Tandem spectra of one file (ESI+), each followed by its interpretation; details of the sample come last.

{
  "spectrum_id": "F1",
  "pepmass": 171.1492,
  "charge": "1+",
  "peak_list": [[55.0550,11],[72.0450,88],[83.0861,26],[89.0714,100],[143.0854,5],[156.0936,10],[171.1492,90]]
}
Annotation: Ion C9H19N2O+, likely [M+H]+ of C9H18N2O; structure open. Estimated probability 0.89. RT = 6.7 min.
Ranked candidates for C9H18N2O [M+H]+: 3-Cyclohexyl-1,1-dimethylurea, CN(C)C(=O)NC1CCCCC1 (0.28); none of these (0.72)
Fragment ions: m/z 55.0550 C4H7+; m/z 72.0450 C3H6NO+ (C6H13N lost); m/z 83.0861 C6H11+ (C3H8N2O lost); m/z 89.0714 C3H9N2O+ (C6H10 lost); m/z 171.1492 C9H19N2O+ (precursor)

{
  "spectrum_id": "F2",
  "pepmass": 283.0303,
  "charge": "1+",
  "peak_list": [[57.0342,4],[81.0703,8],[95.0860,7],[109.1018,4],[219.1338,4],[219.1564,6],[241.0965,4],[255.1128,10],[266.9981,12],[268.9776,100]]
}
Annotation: Likely inorganic or metal-containing ion. This scan alone may not settle the call. Estimated probability 0.78. RT = 6.4 min

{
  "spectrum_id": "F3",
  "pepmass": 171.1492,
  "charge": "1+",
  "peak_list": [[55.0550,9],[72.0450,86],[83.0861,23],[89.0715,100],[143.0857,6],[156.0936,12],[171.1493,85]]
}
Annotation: Ion C9H19N2O+, likely [M+H]+ of C9H18N2O; structure open. Estimated probability 0.89. RT = 6.5 min.
Ranked candidates for C9H18N2O [M+H]+: 3-Cyclohexyl-1,1-dimethylurea, CN(C)C(=O)NC1CCCCC1 (0.28); none of these (0.72)
Fragment ions: m/z 55.0550 C4H7+; m/z 72.0450 C3H6NO+ (C6H13N lost); m/z 83.0861 C6H11+ (C3H8N2O lost); m/z 89.0715 C3H9N2O+ (C6H10 lost); m/z 171.1493 C9H19N2O+ (precursor)

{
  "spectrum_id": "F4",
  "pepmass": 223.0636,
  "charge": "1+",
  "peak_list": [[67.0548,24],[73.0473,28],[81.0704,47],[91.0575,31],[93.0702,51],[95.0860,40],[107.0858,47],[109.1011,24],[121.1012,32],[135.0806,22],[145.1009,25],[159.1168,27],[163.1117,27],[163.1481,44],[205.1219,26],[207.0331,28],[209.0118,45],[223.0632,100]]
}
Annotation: Fragments with one fitting formula: 135.0806 C9H11O+, 107.0858 C8H11+, 95.0860 C7H11+, 93.0702 C7H9+, 81.0704 C6H9+, 67.0548 C5H7+. RT = 6.5 min

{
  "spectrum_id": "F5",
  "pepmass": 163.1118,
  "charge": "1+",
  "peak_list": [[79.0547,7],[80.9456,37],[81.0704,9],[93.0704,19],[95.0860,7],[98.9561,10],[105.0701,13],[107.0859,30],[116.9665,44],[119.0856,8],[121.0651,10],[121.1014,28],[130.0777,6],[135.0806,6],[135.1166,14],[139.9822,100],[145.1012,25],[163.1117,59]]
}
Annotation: Ion formula probably C11H15O+. RT = 7.0 min

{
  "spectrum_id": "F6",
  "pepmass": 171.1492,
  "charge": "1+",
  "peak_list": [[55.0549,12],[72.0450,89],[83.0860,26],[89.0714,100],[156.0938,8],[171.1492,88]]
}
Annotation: Ion C9H19N2O+, likely [M+H]+ of C9H18N2O; structure open. Estimated probability 0.90. RT = 6.9 min.
Ranked candidates for C9H18N2O [M+H]+: 3-Cyclohexyl-1,1-dimethylurea, CN(C)C(=O)NC1CCCCC1 (0.28); none of these (0.72)
Fragment ions: m/z 55.0549 C4H7+; m/z 72.0450 C3H6NO+ (C6H13N lost); m/z 83.0860 C6H11+ (C3H8N2O lost); m/z 89.0714 C3H9N2O+ (C6H10 lost); m/z 171.1492 C9H19N2O+ (precursor)

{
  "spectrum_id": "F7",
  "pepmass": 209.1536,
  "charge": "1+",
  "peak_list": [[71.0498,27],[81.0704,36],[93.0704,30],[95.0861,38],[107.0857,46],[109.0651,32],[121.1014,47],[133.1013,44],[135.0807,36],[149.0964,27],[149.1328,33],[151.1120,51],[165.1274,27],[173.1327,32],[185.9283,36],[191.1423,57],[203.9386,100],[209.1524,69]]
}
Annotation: Neutral losses: 2 H2O to 173.1327, C2H4O2 to 149.1328. Fragments with one fitting formula: 165.1274 C11H17O+, 151.1120 C10H15O+, 149.1328 C11H17+, 149.0964 C10H13O+, 135.0807 C9H11O+, 133.1013 C10H13+, 121.1014 C9H13+, 109.0651 C7H9O+, 107.0857 C8H11+, 95.0861 C7H11+, 93.0704 C7H9+, 81.0704 C6H9+, 71.0498 C4H7O+. RT = 6.6 min

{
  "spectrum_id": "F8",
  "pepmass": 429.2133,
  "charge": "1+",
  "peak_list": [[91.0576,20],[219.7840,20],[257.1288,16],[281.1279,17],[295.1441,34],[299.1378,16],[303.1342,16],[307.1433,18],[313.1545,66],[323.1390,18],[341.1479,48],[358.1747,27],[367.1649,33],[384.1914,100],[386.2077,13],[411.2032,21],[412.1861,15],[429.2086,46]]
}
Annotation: Ion formula probably C22H29N4O5+. RT = 6.4 min

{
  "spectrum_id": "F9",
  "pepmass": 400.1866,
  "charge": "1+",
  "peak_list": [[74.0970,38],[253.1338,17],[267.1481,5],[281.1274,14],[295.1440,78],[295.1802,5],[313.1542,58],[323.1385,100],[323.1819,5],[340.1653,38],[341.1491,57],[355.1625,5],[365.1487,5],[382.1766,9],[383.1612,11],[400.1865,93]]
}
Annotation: Composition C21H26N3O5+; not identified further. RT = 6.6 min

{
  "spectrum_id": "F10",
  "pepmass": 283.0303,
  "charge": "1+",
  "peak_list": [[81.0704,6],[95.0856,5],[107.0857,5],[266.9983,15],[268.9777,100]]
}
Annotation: Likely inorganic or metal-containing ion. This scan alone may not settle the call. Estimated probability 0.78. RT = 6.6 min

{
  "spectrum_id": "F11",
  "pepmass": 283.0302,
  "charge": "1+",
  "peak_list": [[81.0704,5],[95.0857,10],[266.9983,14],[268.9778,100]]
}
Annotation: Likely inorganic or metal-containing ion. This scan alone may not settle the call. Estimated probability 0.78. RT = 6.5 min

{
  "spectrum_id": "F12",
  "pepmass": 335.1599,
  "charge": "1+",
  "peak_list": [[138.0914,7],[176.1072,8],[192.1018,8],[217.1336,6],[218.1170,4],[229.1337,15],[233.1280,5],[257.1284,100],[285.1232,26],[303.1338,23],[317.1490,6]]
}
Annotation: Ion C17H23N2O5+, likely [M+H]+ of C17H22N2O5; structure open. Estimated probability 0.83. RT = 6.8 min.
Fragment ions: m/z 138.0914 C8H12NO+; m/z 176.1072 C11H14NO+; m/z 192.1018 C11H14NO2+; m/z 217.1336 C13H17N2O+; m/z 229.1337 C14H17N2O+; m/z 257.1284 C15H17N2O2+ (C2H6O3 lost); m/z 285.1232 C16H17N2O3+ (CH6O2 lost); m/z 303.1338 C16H19N2O4+ (CH4O lost)

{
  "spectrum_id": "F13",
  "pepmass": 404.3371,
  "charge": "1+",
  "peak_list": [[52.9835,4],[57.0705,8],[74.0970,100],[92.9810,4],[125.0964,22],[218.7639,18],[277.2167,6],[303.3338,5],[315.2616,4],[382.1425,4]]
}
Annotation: Ion formula probably C22H46NO5+. Estimated probability 0.76. RT = 7.0 min.
Fragment ions: m/z 57.0705 C4H9+; m/z 74.0970 C4H12N+; m/z 125.0964 C8H13O+

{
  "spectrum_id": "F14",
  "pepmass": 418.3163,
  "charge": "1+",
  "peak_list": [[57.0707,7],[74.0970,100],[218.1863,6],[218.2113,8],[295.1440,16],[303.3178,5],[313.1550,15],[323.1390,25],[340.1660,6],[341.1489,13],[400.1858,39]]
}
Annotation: Ion formula probably C22H44NO6+. Much of the strong signal is not assigned to this ion. RT = 6.5 min

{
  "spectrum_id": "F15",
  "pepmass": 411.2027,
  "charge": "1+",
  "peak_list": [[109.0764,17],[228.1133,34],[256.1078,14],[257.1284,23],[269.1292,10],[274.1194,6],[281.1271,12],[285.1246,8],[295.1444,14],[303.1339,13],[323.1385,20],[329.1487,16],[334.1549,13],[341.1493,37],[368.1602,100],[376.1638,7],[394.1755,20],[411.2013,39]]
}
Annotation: Ion C22H27N4O4+, likely [M+H]+ of C22H26N4O4; structure open. RT = 6.5 min

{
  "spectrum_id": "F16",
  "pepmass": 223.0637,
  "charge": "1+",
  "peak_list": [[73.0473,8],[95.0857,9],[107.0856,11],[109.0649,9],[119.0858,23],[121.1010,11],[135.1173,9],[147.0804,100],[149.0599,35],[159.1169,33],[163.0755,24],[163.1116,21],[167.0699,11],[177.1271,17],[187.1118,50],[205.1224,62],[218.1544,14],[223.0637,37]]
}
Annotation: Fragments with one fitting formula: 147.0804 C10H11O+, 119.0858 C9H11+, 109.0649 C7H9O+, 107.0856 C8H11+, 95.0857 C7H11+. RT = 6.4 min

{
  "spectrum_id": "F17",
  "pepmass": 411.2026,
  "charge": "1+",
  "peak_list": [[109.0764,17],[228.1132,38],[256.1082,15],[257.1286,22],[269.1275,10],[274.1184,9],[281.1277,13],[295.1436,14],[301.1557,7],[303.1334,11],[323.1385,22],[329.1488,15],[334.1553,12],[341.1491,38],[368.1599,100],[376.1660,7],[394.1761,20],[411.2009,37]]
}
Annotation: Ion C22H27N4O4+, likely [M+H]+ of C22H26N4O4; structure open. RT = 6.6 min

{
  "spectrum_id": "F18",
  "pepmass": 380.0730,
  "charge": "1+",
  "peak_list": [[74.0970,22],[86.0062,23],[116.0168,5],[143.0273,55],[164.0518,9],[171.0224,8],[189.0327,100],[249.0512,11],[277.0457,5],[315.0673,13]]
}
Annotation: Candidate ion formulas, none certain: C16H18N3O4S2+ 0.83. If right, neutral C16H17N3O4S2, [M+H]+. Under C16H18N3O4S2+: main product ions: 249.0512 C12H13N2S2+, 143.0273 C5H7N2OS+, 116.0168 C4H6NOS+, 86.0062 C3H4NS+, 74.0970 C4H12N+. RT = 6.9 min

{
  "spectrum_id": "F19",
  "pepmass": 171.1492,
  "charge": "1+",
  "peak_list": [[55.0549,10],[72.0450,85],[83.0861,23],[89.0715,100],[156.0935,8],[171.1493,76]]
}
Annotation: Ion C9H19N2O+, likely [M+H]+ of C9H18N2O; structure open. Estimated probability 0.90. RT = 7.0 min.
Ranked candidates for C9H18N2O [M+H]+: 3-Cyclohexyl-1,1-dimethylurea, CN(C)C(=O)NC1CCCCC1 (0.28); none of these (0.72)
Fragment ions: m/z 55.0549 C4H7+; m/z 72.0450 C3H6NO+ (C6H13N lost); m/z 83.0861 C6H11+ (C3H8N2O lost); m/z 89.0715 C3H9N2O+ (C6H10 lost); m/z 171.1493 C9H19N2O+ (precursor)

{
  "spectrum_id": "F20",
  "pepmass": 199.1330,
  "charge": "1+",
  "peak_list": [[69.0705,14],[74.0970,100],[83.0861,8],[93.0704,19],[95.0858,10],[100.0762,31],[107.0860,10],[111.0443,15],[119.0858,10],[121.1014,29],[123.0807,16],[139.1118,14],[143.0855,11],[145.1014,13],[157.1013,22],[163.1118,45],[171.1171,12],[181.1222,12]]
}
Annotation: Ion C11H19O3+, likely [M+H]+ of C11H18O3; structure open. Estimated probability 0.93. RT = 6.9 min.
Fragment ions: m/z 69.0705 C5H9+; m/z 83.0861 C6H11+; m/z 93.0704 C7H9+; m/z 95.0858 C7H11+; m/z 107.0860 C8H11+ (C3H8O3 lost); m/z 111.0443 C6H7O2+ (C5H12O lost); m/z 119.0858 C9H11+ (C2H8O3 lost); m/z 121.1014 C9H13+ (C2H6O3 lost); m/z 123.0807 C8H11O+ (C3H8O2 lost); m/z 139.1118 C9H15O+ (C2H4O2 lost); m/z 145.1014 C11H13+ (3 H2O lost); m/z 163.1118 C11H15O+ (2 H2O lost); m/z 181.1222 C11H17O2+ (H2O lost)

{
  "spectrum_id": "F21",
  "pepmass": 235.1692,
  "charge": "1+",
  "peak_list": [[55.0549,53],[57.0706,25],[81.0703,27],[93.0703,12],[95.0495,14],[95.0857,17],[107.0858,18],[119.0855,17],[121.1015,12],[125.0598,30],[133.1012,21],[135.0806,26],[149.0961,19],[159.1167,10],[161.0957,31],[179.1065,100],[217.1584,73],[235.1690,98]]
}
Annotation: Ion C15H23O2+, likely [M+H]+ of C15H22O2; structure open. Estimated probability 0.82. RT = 6.7 min.
Fragment ions: m/z 55.0549 C4H7+; m/z 57.0706 C4H9+; m/z 81.0703 C6H9+; m/z 93.0703 C7H9+; m/z 95.0495 C6H7O+; m/z 95.0857 C7H11+; m/z 107.0858 C8H11+; m/z 119.0855 C9H11+; m/z 121.1015 C9H13+; m/z 125.0598 C7H9O2+; m/z 133.1012 C10H13+; m/z 135.0806 C9H11O+; m/z 149.0961 C10H13O+ (C5H10O lost); m/z 159.1167 C12H15+ (C3H8O2 lost); m/z 161.0957 C11H13O+ (C4H10O lost); m/z 179.1065 C11H15O2+ (C4H8 lost); m/z 217.1584 C15H21O+ (H2O lost); m/z 235.1690 C15H23O2+ (precursor)

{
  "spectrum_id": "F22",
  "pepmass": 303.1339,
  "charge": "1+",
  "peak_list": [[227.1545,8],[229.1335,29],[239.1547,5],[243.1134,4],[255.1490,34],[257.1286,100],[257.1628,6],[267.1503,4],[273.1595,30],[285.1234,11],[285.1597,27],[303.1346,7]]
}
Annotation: Ion formula probably C16H19N2O4+. Another ion of the same compound would help confirm this. Estimated probability 0.51. RT = 6.5 min.
Fragment ions: m/z 229.1335 C14H17N2O+ (C2H2O3 lost); m/z 243.1134 C14H15N2O2+ (C2H4O2 lost); m/z 257.1286 C15H17N2O2+ (CH2O2 lost); m/z 285.1234 C16H17N2O3+ (H2O lost); m/z 303.1346 C16H19N2O4+ (precursor)

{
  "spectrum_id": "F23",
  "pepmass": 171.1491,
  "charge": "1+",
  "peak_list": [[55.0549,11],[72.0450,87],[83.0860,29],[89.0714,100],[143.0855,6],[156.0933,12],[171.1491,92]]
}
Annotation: Ion C9H19N2O+, likely [M+H]+ of C9H18N2O; structure open. Estimated probability 0.89. RT = 6.6 min.
Ranked candidates for C9H18N2O [M+H]+: 3-Cyclohexyl-1,1-dimethylurea, CN(C)C(=O)NC1CCCCC1 (0.28); none of these (0.72)
Fragment ions: m/z 55.0549 C4H7+; m/z 72.0450 C3H6NO+ (C6H13N lost); m/z 83.0860 C6H11+ (C3H8N2O lost); m/z 89.0714 C3H9N2O+ (C6H10 lost); m/z 171.1491 C9H19N2O+ (precursor)

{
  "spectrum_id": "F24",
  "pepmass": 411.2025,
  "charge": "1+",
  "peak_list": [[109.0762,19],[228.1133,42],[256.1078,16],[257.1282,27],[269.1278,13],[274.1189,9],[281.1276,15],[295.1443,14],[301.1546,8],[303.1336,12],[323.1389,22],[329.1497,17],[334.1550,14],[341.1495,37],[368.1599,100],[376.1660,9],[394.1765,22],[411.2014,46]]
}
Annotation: Ion C22H27N4O4+, likely [M+H]+ of C22H26N4O4; structure open. Estimated probability 0.76. RT = 6.7 min.
Fragment ions: m/z 109.0762 C6H9N2+; m/z 228.1133 C13H14N3O+; m/z 256.1078 C14H14N3O2+; m/z 257.1282 C15H17N2O2+; m/z 274.1189 C14H16N3O3+; m/z 295.1443 C18H19N2O2+; m/z 301.1546 C17H21N2O3+; m/z 323.1389 C19H19N2O3+ (C3H8N2O lost); m/z 329.1497 C18H21N2O4+ (C4H6N2 lost); m/z 334.1550 C20H20N3O2+ (C2H7NO2 lost); m/z 341.1495 C19H21N2O4+ (C3H6N2 lost); m/z 376.1660 C22H22N3O3+ (H2O + NH3 lost); m/z 394.1765 C22H24N3O4+ (NH3 lost); m/z 411.2014 C22H27N4O4+ (precursor)

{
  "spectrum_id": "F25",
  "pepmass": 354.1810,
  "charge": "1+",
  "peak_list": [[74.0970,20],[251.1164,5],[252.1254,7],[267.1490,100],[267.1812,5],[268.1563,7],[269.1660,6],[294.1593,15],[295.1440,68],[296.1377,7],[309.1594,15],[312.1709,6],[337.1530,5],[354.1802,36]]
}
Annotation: Ion formula probably C20H24N3O3+. Estimated probability 0.67. RT = 6.8 min.
Fragment ions: m/z 74.0970 C4H12N+; m/z 267.1490 C17H19N2O+ (C3H5NO2 lost); m/z 269.1660 C17H21N2O+ (C3H3NO2 lost); m/z 295.1440 C18H19N2O2+ (C2H5NO lost); m/z 312.1709 C18H22N3O2+ (C2H2O lost); m/z 354.1802 C20H24N3O3+ (precursor)

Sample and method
Organism: Phormidium molle SAG 26.99
Acquired on: Q Exactive HF
Study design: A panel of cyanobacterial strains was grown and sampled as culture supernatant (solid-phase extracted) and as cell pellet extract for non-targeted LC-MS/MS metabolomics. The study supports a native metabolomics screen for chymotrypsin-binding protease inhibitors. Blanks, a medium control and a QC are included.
This injection: material: culture supernatant (SPE); extract: solid-phase extraction of supernatant; method: C18 reverse phase, positive ESI, Q Exactive HF
Data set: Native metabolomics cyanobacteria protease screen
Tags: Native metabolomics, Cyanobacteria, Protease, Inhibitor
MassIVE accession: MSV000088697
